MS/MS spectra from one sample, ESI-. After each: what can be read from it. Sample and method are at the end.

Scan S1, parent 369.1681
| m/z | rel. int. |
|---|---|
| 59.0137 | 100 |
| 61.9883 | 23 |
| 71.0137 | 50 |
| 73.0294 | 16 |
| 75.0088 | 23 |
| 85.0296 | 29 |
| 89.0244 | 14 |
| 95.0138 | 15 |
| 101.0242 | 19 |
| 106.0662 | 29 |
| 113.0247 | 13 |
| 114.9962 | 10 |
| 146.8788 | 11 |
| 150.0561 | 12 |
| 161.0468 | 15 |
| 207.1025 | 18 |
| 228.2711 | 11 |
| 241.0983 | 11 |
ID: By mass alone: 106.0662 C7H8N-, 101.0242 C4H5O3-, 95.0138 C5H3O2-, 85.0296 C4H5O2-, 75.0088 C2H3O3-, 73.0294 C3H5O2-, 71.0137 C3H3O2-, 59.0137 C2H3O2-. CE 27.5.

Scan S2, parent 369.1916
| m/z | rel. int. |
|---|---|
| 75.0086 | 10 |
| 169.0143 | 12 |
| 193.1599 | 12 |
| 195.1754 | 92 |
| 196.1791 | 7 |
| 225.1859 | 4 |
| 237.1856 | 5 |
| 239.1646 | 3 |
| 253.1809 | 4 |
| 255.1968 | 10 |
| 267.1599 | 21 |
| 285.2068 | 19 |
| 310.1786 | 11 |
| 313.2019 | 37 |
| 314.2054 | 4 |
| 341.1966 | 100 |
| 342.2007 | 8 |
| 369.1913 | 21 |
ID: Mass differences fit CO to 341.1966, C6H8O6 to 193.1599. Candidate ion formulas, none certain: C19H29O7- (score 0.90, explains 90%). Top candidate: [M-H]- of C19H30O7. If C19H29O7-: main product ions: 341.1966 C18H29O6-, 313.2019 C17H29O5-, 285.2068 C16H29O4-, 267.1599 C15H23O4-, 195.1754 C13H23O-, 169.0143 C7H5O5-. CE 27.5.

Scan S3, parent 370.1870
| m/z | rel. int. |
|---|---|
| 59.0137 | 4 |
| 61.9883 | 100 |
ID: Candidate ion formulas, none certain: C18H28NO7- (score 0.88, explains 75%). CE 27.5.

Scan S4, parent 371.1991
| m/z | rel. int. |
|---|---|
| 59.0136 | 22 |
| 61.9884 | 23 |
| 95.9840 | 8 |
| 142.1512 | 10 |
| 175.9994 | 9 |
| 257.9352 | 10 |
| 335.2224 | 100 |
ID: Mass differences fit HCl to 335.2224. By mass alone: 59.0136 C2H3O2-. CE 27.5.

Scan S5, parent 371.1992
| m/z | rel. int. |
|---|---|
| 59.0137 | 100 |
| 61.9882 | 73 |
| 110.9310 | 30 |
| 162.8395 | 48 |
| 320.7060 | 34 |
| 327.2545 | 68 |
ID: Tentative composition C20H32ClO4-. Much of the strong signal is not assigned to this ion. CE 27.5.

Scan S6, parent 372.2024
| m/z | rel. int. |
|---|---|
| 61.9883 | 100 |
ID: The ion is C18H30NO7-. (p = 0.95). CE 27.5.

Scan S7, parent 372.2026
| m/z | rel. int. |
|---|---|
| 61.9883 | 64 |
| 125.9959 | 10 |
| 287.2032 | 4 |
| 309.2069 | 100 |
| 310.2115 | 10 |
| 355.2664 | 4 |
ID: Tentative composition C18H30NO7-. CE 27.5.

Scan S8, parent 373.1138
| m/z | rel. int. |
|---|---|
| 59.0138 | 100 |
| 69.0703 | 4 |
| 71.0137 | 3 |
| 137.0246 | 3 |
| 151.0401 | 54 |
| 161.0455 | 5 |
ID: Assigned ions: 151.0401 C8H7O3-, 59.0138 C2H3O2-. Tentatively COC(=O)c1ccccc1OC1OC(CO)C(O)C(O)C1O or a related isomer (C14H18O8, [M+CH3COO]-). (p = 0.53). CE 27.5.
Structure candidates for C14H18O8 [M+CH3COO]-, most likely first: COC(=O)c1ccccc1OC1OC(CO)C(O)C(O)C1O, p=0.53; something else, p=0.47

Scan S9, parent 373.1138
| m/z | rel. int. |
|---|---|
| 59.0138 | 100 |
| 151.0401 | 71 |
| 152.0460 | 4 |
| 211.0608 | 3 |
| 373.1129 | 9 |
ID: Assigned ions: 151.0401 C8H7O3-, 59.0138 C2H3O2-. Tentatively COC(=O)c1ccccc1OC1OC(CO)C(O)C(O)C1O or a related isomer (C14H18O8, [M+CH3COO]-). (p = 0.52). CE 27.5.
Structure candidates for C14H18O8 [M+CH3COO]-, most likely first: COC(=O)c1ccccc1OC1OC(CO)C(O)C(O)C1O, p=0.52; something else, p=0.48

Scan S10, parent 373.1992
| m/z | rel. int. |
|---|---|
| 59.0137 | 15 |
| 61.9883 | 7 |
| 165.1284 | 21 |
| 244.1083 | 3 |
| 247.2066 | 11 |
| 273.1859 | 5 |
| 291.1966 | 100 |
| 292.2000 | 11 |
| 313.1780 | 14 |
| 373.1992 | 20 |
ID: Mass differences fit C2H4O2 to 313.1780. By mass alone: 165.1284 C11H17O-, 59.0137 C2H3O2-. CE 27.5.

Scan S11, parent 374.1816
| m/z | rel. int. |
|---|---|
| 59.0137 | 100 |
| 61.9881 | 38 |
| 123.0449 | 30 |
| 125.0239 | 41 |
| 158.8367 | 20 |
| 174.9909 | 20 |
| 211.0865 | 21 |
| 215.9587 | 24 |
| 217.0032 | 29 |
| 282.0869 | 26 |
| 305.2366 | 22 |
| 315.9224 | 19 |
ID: Assigned ions: 125.0239 C6H5O3-, 123.0449 C7H7O2-, 59.0137 C2H3O2-. Tentative composition C17H28NO8-. (p = 0.81). CE 27.5.

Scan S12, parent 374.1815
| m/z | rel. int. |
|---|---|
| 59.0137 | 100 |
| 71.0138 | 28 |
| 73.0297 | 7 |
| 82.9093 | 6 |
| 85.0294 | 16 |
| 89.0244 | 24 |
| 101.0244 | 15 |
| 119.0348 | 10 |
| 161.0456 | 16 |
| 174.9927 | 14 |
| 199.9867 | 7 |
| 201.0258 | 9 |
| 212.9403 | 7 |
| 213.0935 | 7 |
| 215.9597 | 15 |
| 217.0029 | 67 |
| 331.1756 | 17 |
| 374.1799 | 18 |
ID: Mass differences fit HNCO to 331.1756. Peaks explained: 89.0244 C3H5O3-, 71.0138 C3H3O2-, 59.0137 C2H3O2-. C17H28NO8-; most likely C17H29NO8 as [M-H]-. No structure assigned. (p = 0.84). CE 27.5.

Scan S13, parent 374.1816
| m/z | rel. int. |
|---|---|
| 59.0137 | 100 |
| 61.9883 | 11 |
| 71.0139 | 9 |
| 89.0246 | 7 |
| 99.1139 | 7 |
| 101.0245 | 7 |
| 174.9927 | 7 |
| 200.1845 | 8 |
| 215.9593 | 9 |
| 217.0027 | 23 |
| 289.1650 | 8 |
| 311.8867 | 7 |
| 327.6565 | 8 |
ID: Candidate ion formulas, none certain: C17H28NO8- (score 0.60, explains 54%). If C17H28NO8-: assigned ions: 289.1650 C14H25O6-, 89.0246 C3H5O3-, 71.0139 C3H3O2-, 59.0137 C2H3O2-. CE 27.5.

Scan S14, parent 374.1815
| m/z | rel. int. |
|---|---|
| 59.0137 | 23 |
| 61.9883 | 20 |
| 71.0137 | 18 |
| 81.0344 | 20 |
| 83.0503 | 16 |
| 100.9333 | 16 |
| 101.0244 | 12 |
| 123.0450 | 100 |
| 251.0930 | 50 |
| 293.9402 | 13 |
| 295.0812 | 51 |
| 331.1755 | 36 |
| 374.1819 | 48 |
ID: Mass differences fit HNCO to 331.1755. By mass alone: 123.0450 C7H7O2-, 101.0244 C4H5O3-, 83.0503 C5H7O-, 81.0344 C5H5O-, 71.0137 C3H3O2-, 59.0137 C2H3O2-. CE 27.5.

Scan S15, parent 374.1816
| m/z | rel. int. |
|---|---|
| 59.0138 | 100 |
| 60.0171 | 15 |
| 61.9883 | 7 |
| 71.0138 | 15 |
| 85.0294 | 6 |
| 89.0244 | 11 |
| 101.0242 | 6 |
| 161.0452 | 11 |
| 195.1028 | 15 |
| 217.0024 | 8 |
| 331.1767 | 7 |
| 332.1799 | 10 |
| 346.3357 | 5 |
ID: Fragment formulas: 195.1028 C11H15O3-, 59.0138 C2H3O2-. C17H28NO8-; most likely C17H29NO8 as [M-H]-. No structure assigned. (p = 0.85). CE 27.5.

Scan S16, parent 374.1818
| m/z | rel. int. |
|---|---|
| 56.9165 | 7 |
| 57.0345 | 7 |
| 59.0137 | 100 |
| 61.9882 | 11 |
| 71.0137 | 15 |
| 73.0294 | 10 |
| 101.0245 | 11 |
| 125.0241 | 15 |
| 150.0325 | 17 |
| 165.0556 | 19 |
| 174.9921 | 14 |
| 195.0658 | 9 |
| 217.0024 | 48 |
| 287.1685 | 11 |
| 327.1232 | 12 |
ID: By mass alone: 125.0241 C6H5O3-, 101.0245 C4H5O3-, 73.0294 C3H5O2-, 71.0137 C3H3O2-, 59.0137 C2H3O2-, 57.0345 C3H5O-. CE 27.5.

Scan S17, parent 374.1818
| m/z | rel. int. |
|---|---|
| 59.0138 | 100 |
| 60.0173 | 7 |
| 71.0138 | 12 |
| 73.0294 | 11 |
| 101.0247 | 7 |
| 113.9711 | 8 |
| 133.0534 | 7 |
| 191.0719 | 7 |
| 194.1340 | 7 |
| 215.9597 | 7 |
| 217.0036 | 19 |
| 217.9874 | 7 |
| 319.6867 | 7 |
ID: Main product ions: 101.0247 C4H5O3-, 73.0294 C3H5O2-, 71.0138 C3H3O2-, 59.0138 C2H3O2-. Tentative composition C17H28NO8-. (p = 0.90). CE 27.5.

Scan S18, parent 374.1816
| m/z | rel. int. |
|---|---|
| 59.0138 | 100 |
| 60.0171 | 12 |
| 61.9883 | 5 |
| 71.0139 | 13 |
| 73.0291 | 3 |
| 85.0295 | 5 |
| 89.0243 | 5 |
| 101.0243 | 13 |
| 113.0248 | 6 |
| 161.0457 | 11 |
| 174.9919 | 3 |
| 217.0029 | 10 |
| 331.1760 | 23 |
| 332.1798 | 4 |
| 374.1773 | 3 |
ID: Mass differences fit HNCO to 331.1760. Fragments: 331.1760 C16H27O7-, 59.0138 C2H3O2-. C17H28NO8-; most likely C17H29NO8 as [M-H]-. No structure assigned. (p = 0.86). CE 27.5.

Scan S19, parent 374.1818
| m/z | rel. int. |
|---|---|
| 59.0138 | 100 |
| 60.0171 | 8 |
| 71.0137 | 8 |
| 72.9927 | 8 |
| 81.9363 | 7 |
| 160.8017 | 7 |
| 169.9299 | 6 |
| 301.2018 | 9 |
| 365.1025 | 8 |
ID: Fragment formulas: 71.0137 C3H3O2-, 59.0138 C2H3O2-. Tentative composition C17H28NO8-. (p = 0.87). CE 27.5.

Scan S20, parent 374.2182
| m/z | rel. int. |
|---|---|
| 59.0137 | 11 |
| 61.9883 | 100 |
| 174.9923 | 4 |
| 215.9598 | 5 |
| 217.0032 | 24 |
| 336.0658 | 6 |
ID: By mass alone: 59.0137 C2H3O2-. Candidate ion formulas, none certain: C18H32NO7- (score 0.81, explains 43%). CE 27.5.

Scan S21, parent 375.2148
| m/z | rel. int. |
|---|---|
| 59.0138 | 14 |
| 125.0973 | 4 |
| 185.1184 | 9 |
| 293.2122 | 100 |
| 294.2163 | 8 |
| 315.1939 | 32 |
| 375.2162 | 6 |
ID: Mass differences fit C2H4O2 to 315.1939. By mass alone: 59.0138 C2H3O2-. CE 27.5.

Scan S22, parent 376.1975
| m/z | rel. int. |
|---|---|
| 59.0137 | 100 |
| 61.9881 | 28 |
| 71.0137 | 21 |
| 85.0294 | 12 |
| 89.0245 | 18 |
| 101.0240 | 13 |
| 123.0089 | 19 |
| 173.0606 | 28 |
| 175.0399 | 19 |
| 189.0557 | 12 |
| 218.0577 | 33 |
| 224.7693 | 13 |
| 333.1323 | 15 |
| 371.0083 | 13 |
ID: Fragments: 175.0399 C10H7O3-, 173.0606 C11H9O2-, 101.0240 C4H5O3-, 89.0245 C3H5O3-, 71.0137 C3H3O2-, 59.0137 C2H3O2-. Tentative composition C17H30NO8-. (p = 0.84). CE 27.5.

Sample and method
Source given for the study: Ardisia japonica
Instrument: Q Exactive
Title: Reference metabolome of Ardisia japonica, several tissues, redundant spectra removed
